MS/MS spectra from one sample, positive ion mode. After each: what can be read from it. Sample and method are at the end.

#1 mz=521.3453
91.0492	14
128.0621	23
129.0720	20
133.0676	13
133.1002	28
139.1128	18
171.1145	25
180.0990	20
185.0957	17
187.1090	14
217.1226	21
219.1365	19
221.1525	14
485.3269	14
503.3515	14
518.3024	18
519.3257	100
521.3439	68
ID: Ion formula probably C30H49O7+. The call may need more than this one scan. tR 3.8 min.

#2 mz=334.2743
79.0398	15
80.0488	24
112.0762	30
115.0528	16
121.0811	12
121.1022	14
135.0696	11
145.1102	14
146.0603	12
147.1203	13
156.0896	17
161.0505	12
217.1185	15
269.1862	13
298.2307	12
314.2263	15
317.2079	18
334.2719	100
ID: Ion formula probably C21H36NO2+. This scan alone may not settle the call. tR 3.5 min.

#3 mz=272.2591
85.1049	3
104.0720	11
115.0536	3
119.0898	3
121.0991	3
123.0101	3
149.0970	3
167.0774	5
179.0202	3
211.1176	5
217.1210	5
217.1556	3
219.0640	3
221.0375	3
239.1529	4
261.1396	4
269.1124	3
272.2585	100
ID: Ion formula C16H34NO2+; adduct and structure open. This scan alone may not settle the call. tR 3.7 min.

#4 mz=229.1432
91.0540	18	C7H7+
95.0837	11
99.0814	6
105.0714	10
131.0849	7	C10H11+ (C2H10O4 lost)
133.1003	22	C10H13+ (C2H8O4 lost)
137.0616	5
141.0573	5
147.1175	49
155.0689	10
165.1277	28	C11H17O+ (CH2O2 + H2O lost)
171.0906	6
176.0868	8
188.0695	6
193.1226	100	C12H17O2+ (2 H2O lost)
194.1262	7
211.1319	18	C12H19O3+ (H2O lost)
229.1451	6	C12H21O4+ precursor
ID: Ion formula probably C12H21O4+. This scan alone may not settle the call. tR 3.5 min.

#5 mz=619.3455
119.0819	11
148.0737	18
180.0999	24
181.1038	9
202.0849	31	C12H12NO2+
239.0348	6
276.1458	7	C16H19N3Na+
295.0950	6
315.1661	100
316.1725	15	C13H27NNaO6+
327.1653	30	C14H23N4O5+
348.2040	6	C20H27N3NaO+
349.1464	8	C14H22N4NaO5+
536.2629	7
589.3008	6
616.4077	11
617.3391	12
619.3455	80	C33H48N4NaO6+ precursor
ID: [M+Na]+ of C33H48N4O6, probably Stercobilinogen, CCC1C(=O)NC(Cc2[nH]c(Cc3[nH]c(CC4NC(=O)C(C)C4CC)c(C)c3CCC(=O)O)c(CCC(=O)O)c2C)C1C. This scan alone may not settle the call. tR 3.6 min.
Possible structures for C33H48N4O6 [M+Na]+ (probability): Stercobilinogen, CCC1C(=O)NC(Cc2[nH]c(Cc3[nH]c(CC4NC(=O)C(C)C4CC)c(C)c3CCC(=O)O)c(CCC(=O)O)c2C)C1C 0.72; other 0.28

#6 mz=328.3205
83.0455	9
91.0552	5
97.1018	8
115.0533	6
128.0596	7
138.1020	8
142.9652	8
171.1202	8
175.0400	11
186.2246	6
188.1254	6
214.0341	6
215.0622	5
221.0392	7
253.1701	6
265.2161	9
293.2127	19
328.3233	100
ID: By mass alone: 115.0533 C9H7+. tR 3.7 min.

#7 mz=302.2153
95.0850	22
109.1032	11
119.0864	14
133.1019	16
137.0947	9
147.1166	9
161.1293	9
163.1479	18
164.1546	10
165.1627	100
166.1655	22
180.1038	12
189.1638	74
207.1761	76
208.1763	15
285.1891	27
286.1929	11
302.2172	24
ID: Mass differences fit NH3 to 285.1891. By mass alone: 165.1627 C12H21+, 95.0850 C7H11+. tR 3.7 min.

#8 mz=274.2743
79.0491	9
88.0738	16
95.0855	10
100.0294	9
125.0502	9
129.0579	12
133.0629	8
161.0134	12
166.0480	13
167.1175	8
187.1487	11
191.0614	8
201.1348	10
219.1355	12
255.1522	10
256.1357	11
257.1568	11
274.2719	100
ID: Ion formula C16H36NO2+; adduct and structure open. This scan alone may not settle the call. tR 3.6 min.

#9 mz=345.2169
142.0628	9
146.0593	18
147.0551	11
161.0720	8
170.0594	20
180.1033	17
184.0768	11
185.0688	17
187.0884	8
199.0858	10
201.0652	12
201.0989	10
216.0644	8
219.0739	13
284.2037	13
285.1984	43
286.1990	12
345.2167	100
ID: Ion formula probably C20H29N2O3+. This scan alone may not settle the call. tR 3.6 min.

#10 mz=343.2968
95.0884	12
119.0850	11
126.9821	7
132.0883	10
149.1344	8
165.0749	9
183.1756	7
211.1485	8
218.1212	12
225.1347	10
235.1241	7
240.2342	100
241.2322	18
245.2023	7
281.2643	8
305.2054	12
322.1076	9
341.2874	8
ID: By mass alone: 119.0850 C9H11+. tR 3.5 min.

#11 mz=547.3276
85.0658	16
135.0799	16	C9H11O+
157.0931	15
180.1050	27
227.1535	20	C15H19N2+
255.1531	46
256.1202	16	C15H16N2O2+•
257.1612	25
300.1810	18
319.1684	20	C22H23O2+
334.1845	20
348.2052	16	C22H26N3O+
362.2255	17
422.2424	100	C25H32N3O3+
423.2514	21	C27H35O4+
537.9055	17
545.3515	35
547.3290	100	C32H43N4O4+ precursor
ID: Likely formula C32H42N4O4 ([M+H]+, ion C32H43N4O4+). Class: Tetrapyrroles and derivatives. This scan alone may not settle the call. tR 3.5 min.

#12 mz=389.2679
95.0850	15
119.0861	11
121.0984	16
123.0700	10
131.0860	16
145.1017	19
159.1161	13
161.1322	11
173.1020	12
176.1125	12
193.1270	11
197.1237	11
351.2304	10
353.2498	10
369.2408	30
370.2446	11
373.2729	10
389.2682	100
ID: Ion formula C24H37O4+; adduct and structure open. tR 3.8 min.

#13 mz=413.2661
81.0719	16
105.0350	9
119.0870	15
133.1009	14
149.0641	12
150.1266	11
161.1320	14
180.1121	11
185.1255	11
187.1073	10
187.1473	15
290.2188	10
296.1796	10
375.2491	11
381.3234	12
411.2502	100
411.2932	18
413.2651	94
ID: Ion formula probably C24H38NaO4+. tR 3.9 min.

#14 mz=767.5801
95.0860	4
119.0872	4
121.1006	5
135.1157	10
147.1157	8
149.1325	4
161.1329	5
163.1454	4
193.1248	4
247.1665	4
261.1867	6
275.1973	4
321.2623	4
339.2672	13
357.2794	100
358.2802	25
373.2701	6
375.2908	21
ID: Ion formula probably C48H79O7+. This scan alone may not settle the call. tR 3.8 min.

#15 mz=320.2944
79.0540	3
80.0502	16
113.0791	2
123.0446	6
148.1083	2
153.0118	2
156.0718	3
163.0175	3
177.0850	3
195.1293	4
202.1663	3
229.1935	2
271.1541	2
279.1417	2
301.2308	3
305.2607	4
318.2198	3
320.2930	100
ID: Ion formula probably C21H38NO+. This scan alone may not settle the call. tR 3.6 min.

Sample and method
Organism: Homo sapiens
Mass spectrometer: maXis
Material: feces
Clinical group: liver cirrhosis
Method: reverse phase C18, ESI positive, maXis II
Extract: methanol-water (1:1)
Dataset: twin study
